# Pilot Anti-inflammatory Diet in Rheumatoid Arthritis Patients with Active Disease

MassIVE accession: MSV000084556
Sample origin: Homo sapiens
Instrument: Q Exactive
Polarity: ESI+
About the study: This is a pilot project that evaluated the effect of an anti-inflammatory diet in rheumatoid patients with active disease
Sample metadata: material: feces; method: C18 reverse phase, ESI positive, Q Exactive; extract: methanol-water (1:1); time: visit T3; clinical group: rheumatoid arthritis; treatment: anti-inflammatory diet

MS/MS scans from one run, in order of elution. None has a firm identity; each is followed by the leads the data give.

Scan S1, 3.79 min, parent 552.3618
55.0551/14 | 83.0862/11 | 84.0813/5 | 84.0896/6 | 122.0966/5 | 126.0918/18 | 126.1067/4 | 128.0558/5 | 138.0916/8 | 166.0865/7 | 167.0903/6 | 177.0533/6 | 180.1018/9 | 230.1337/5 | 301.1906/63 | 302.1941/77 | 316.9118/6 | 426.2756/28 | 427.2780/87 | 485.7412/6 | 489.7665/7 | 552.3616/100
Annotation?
Low-mass fragments fit 138.0916 C8H12NO+, 126.0918 C7H12NO+, 122.0966 C8H12N+, 84.0813 C5H10N+, 83.0862 C6H11+, 55.0551 C4H7+.

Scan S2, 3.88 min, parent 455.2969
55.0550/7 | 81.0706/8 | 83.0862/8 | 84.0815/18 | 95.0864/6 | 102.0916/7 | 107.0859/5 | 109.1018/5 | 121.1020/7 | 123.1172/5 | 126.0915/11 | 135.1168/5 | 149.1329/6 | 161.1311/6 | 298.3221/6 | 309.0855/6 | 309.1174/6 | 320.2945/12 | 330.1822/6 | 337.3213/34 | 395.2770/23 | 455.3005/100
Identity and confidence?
Losses from the precursor: C2H4O2 to 395.2770. Low-mass fragments fit 149.1329 C11H17+, 135.1168 C10H15+, 126.0915 C7H12NO+, 123.1172 C9H15+, 121.1020 C9H13+, 109.1018 C8H13+, 107.0859 C8H11+, 102.0916 C5H12NO+, 95.0864 C7H11+, 84.0815 C5H10N+, 83.0862 C6H11+, 81.0706 C6H9+, 55.0550 C4H7+.

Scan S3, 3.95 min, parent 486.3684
55.0551/7 <C4H7+> | 83.0862/10 <C6H11+> | 86.0967/5 <C5H12N+> | 95.0609/13 <C5H7N2+> | 107.9977/5 | 112.0877/39 <C5H10N3+> | 126.0914/10 <C7H12NO+> | 135.0793/6 <C7H9N3+•> | 180.1023/14 <C10H14NO2+> | 182.0813/6 <C9H12NO3+> | 249.3116/6 | 345.1460/7 | 361.1766/20 | 429.7097/7 | 444.8174/7 | 450.3472/17 <C29H44N3O+ (2 H2O lost)> | 468.3608/28 <C29H46N3O2+ (H2O lost)> | 473.2143/7 | 486.3701/100 <C29H48N3O3+ precursor>
Identity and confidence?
Likely formula C29H47N3O3 ([M+H]+, ion C29H48N3O3+).

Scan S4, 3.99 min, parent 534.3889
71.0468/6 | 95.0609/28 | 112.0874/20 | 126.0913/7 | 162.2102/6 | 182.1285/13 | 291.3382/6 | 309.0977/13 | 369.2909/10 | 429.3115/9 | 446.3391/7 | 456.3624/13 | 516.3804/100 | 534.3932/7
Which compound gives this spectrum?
Losses from the precursor: H2O to 516.3804. Ranked ion formulas (unconfirmed): C30H52N3O5+ (score 0.53, explains 78%). If right, neutral C30H51N3O5, [M+H]+. Assuming C30H52N3O5+: fragments: 516.3804 C30H50N3O4+, 446.3391 C26H44N3O3+, 429.3115 C26H41N2O3+, 369.2909 C24H37N2O+, 182.1285 C9H16N3O+, 126.0913 C7H12NO+, 112.0874 C5H10N3+, 95.0609 C5H7N2+.

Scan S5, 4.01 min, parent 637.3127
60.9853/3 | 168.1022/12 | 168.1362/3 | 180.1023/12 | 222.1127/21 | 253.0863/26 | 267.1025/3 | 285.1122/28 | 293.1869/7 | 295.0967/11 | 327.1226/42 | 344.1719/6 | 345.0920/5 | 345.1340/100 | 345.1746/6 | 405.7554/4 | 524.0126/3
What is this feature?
Ranked ion formulas (unconfirmed): C35H45N2O9+ (score 0.19, explains 88%).

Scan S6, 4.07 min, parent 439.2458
81.0706/5 <C6H9+> | 83.0860/4 <C6H11+> | 84.0812/4 | 93.0702/4 <C7H9+> | 95.0860/8 <C7H11+> | 97.0265/21 <C3H6NaO2+> | 107.0861/5 <C8H11+> | 109.1018/5 <C8H13+> | 119.0858/4 | 126.0917/7 | 133.1009/4 <C10H13+> | 140.0443/25 | 153.0526/20 <C6H10NaO3+> | 182.0915/4 | 209.1158/4 <C10H18NaO3+> | 224.1380/12 | 245.1529/4 | 263.1623/4 | 305.1724/100 <C16H26NaO4+ (C9H10O lost)> | 309.1127/5 | 375.2515/6 | 376.2580/6
What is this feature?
Ion formula probably C25H36NaO5+. Another ion of the same compound would help confirm this.

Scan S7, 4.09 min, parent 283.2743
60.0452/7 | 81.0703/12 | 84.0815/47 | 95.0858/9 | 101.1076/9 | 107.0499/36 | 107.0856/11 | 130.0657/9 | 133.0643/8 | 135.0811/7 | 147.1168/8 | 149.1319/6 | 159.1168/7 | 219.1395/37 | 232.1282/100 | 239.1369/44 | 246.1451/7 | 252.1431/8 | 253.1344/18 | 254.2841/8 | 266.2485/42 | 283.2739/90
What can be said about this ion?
Ion formula probably C17H35N2O+.

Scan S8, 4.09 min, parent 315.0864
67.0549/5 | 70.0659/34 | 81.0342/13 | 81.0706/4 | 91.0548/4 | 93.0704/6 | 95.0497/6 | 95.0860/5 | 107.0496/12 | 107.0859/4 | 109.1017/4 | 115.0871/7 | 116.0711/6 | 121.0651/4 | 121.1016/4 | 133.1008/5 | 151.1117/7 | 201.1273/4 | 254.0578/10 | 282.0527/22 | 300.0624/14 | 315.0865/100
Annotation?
Low-mass fragments fit 121.0651 C8H9O+, 116.0711 C5H10NO2+, 115.0871 C5H11N2O+, 109.1017 C8H13+, 107.0859 C8H11+, 107.0496 C7H7O+, 95.0860 C7H11+, 95.0497 C6H7O+, 93.0704 C7H9+, 91.0548 C7H7+, 81.0706 C6H9+, 81.0342 C5H5O+, 70.0659 C4H8N+, 67.0549 C5H7+.
